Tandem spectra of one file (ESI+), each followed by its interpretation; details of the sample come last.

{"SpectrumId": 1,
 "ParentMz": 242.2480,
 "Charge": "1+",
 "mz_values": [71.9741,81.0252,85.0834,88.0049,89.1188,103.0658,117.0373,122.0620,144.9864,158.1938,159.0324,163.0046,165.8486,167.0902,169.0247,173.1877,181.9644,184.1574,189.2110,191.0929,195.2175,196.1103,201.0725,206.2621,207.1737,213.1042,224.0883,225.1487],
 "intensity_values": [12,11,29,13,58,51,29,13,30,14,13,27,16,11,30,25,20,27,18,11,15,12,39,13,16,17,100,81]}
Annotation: Not annotated. RT 28.5 min.

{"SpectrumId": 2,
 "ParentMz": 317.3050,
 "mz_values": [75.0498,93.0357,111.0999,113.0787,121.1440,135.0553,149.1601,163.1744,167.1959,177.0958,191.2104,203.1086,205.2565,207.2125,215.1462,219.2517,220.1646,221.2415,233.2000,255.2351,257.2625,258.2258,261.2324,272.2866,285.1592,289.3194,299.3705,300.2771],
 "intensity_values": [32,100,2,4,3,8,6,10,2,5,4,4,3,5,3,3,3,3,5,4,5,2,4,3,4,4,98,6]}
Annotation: Tentative composition C19H41O3+. This scan alone may not settle the call. Much of the strong signal is not assigned to this ion. RT 28.5 min.

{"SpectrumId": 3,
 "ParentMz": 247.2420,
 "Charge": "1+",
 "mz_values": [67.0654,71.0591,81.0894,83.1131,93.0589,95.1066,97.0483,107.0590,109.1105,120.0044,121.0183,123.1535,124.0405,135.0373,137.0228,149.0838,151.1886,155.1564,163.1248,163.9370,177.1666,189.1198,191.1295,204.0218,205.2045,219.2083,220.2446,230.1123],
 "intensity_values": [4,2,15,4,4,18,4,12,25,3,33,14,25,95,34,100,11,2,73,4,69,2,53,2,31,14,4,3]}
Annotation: The ion is C18H31+. This scan alone may not settle the call. Much of the strong signal is not assigned to this ion. RT 28.6 min.

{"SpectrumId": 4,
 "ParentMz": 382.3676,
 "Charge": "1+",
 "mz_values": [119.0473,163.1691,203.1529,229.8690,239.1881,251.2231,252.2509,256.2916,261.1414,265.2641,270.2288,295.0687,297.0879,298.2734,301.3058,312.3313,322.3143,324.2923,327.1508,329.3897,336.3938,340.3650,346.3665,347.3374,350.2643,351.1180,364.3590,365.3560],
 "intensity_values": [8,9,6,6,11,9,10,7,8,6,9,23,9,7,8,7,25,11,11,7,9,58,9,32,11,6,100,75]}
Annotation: Tentative composition C24H48NO2+. RT 28.6 min.

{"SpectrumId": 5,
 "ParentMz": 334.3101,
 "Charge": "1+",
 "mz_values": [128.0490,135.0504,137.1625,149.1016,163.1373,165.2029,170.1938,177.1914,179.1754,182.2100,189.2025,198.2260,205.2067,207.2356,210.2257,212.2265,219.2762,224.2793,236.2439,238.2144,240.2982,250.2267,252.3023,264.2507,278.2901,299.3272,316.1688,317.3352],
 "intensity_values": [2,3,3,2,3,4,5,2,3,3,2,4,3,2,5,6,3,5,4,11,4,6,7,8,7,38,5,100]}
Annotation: The ion is C22H40NO+. This scan alone may not settle the call. Much of the strong signal is not assigned to this ion. RT 28.7 min.

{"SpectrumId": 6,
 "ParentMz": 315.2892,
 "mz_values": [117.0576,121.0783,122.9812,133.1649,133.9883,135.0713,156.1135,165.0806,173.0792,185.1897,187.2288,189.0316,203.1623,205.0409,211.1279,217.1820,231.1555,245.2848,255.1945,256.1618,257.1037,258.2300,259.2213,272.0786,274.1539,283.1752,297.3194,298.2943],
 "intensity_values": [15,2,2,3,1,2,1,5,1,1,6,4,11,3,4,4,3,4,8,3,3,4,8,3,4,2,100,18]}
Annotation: Tentative composition C19H39O3+. This scan alone may not settle the call. Much of the strong signal is not assigned to this ion. RT 28.8 min.

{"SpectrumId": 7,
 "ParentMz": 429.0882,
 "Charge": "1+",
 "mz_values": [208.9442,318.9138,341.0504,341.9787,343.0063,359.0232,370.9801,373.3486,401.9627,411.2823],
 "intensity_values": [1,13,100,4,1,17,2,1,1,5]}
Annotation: Reads as siloxane background ion. This scan alone may not settle the call. RT 28.9 min.

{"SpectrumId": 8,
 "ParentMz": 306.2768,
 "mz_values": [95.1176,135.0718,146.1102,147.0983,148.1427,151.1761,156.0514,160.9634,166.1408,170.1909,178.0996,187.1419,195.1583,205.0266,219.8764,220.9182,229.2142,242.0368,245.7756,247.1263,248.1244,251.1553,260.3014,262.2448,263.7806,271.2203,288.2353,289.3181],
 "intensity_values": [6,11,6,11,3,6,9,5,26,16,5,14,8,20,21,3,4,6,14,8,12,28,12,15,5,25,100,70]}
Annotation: Tentative composition C18H37NNaO+. Another ion of the same compound would help confirm this. Much of the strong signal is not assigned to this ion. RT 28.9 min.

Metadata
Sample origin: Homo sapiens
Mass spectrometer: LTQ Orbitrap Velos
Material: Calu-3 2B4 cells
Time: 7 hours
Treatment: MERS-CoV delta4b mutant infection
Method: lipidomics, positive mode
Data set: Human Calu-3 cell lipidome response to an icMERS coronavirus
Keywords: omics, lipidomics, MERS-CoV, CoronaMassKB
